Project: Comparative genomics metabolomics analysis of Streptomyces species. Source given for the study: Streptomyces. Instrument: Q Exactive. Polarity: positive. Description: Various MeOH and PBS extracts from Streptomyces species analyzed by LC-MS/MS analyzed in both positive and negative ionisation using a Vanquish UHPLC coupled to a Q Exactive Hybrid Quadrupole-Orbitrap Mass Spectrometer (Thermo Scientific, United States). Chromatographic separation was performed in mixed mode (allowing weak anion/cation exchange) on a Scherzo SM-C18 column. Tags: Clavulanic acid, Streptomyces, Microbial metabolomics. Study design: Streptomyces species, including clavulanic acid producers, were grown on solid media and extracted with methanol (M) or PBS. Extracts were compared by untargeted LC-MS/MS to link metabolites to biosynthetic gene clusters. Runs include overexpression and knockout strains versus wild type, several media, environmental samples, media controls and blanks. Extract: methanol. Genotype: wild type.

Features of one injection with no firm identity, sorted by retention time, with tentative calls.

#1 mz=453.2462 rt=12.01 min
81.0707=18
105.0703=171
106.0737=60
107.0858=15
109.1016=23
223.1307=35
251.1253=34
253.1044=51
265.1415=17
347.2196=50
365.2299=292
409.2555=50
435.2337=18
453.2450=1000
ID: By mass alone: 109.1016 C8H13+, 107.0858 C8H11+, 105.0703 C8H9+, 81.0707 C6H9+. No formula scored well. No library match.

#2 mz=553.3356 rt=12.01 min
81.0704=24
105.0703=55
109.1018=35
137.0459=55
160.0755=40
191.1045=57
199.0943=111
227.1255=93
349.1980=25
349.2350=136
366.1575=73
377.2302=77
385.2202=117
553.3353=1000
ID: By mass alone: 137.0459 C5H5N4O+, 109.1018 C8H13+, 105.0703 C8H9+, 81.0704 C6H9+. No formula scored well. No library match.

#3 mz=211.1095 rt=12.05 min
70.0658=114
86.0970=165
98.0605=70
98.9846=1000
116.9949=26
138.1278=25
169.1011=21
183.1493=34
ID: By mass alone: 98.0605 C5H8NO+, 86.0970 C5H12N+, 70.0658 C4H8N+. Possible markers: 86.0970 (leucine or isoleucine immonium). No formula scored well. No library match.

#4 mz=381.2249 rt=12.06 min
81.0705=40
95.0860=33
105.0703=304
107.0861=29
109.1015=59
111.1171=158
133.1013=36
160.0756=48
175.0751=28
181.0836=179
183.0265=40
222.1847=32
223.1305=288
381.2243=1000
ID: Ion formula probably C19H34NaO6+. Another ion of the same compound would help confirm this. Confidence 0.66.
Fragment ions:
  81.0705: C6H9+
  95.0860: C7H11+
  105.0703: C8H9+
  107.0861: C8H11+
  109.1015: C8H13+
  111.1171: C8H15+
  133.1013: C10H13+
  175.0751: C11H11O2+
  181.0836: C8H14NaO3+
  183.0265: C6H8NaO5+ loss of C13H26O
  223.1305: C11H20NaO3+ loss of C8H14O3
  381.2243: C19H34NaO6+ precursor

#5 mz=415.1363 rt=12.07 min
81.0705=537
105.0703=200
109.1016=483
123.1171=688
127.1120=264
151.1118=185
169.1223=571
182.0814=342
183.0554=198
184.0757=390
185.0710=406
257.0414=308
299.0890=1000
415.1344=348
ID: By mass alone: 151.1118 C10H15O+, 127.1120 C8H15O+, 123.1171 C9H15+, 109.1016 C8H13+, 105.0703 C8H9+, 81.0705 C6H9+. No formula scored well. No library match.

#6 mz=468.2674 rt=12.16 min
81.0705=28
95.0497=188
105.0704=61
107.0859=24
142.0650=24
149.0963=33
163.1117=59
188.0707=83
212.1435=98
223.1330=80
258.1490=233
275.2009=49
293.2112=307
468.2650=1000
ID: By mass alone: 149.0963 C10H13O+, 142.0650 C10H8N+, 107.0859 C8H11+, 105.0704 C8H9+, 95.0497 C6H7O+, 81.0705 C6H9+. No formula scored well. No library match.

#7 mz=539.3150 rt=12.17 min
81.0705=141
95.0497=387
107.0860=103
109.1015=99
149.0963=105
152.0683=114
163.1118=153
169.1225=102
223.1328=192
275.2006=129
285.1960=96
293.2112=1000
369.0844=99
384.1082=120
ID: Ranked ion formulas (unconfirmed): C28H47N2O6S+ 0.66. Under C28H47N2O6S+: fragment formulas: 293.2112 C18H29O3+, 285.1960 C18H25N2O+, 275.2006 C18H27O2+, 223.1328 C13H19O3+, 169.1225 C10H17O2+, 163.1118 C11H15O+, 149.0963 C10H13O+, 109.1015 C8H13+, 107.0860 C8H11+, 95.0497 C6H7O+, 81.0705 C6H9+. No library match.

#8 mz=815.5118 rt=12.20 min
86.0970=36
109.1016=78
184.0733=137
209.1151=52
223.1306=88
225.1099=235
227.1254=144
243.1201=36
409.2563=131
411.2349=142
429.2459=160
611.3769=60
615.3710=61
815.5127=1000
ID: By mass alone: 109.1016 C8H13+, 86.0970 C5H12N+. No formula scored well. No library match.
